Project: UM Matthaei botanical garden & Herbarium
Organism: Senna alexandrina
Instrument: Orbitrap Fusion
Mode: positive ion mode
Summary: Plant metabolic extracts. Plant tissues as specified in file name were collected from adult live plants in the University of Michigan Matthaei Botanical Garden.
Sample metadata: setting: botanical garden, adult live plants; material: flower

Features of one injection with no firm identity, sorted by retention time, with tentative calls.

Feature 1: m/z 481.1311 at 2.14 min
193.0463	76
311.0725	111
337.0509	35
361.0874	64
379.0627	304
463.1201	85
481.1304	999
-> C20H26NaO12+; most likely C20H26O12 as [M+Na]+. No structure assigned. This scan alone may not settle the call.
Peaks:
  193.0463: C8H10NaO4+
  311.0725: C12H16NaO8+
  379.0627: C15H16NaO10+
  463.1201: C20H24NaO11+ (loss of H2O)
  481.1304: C20H26NaO12+ (precursor)

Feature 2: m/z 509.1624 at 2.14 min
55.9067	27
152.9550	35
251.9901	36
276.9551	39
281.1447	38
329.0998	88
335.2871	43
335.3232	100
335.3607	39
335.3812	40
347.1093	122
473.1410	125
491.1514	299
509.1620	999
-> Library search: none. No formula scored well. Neutral losses: H2O to 491.1514, 2 H2O to 473.1410, C6H10O5 to 347.1093, C6H12O6 to 329.0998.

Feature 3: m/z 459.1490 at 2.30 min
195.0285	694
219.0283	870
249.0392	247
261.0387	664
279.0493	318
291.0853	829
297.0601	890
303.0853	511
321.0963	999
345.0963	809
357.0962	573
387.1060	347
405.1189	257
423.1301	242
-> C20H27O12+; most likely C20H26O12 as [M+H]+. No structure assigned.
Peaks:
  195.0285: C9H7O5+
  219.0283: C11H7O5+
  249.0392: C12H9O6+
  279.0493: C13H11O7+
  291.0853: C15H15O6+
  297.0601: C13H13O8+
  321.0963: C16H17O7+
  345.0963: C18H17O7+
  357.0962: C19H17O7+
  387.1060: C20H19O8+ (loss of H8O4)
  405.1189: C20H21O9+ (loss of 3 H2O)
  423.1301: C20H23O10+ (loss of 2 H2O)
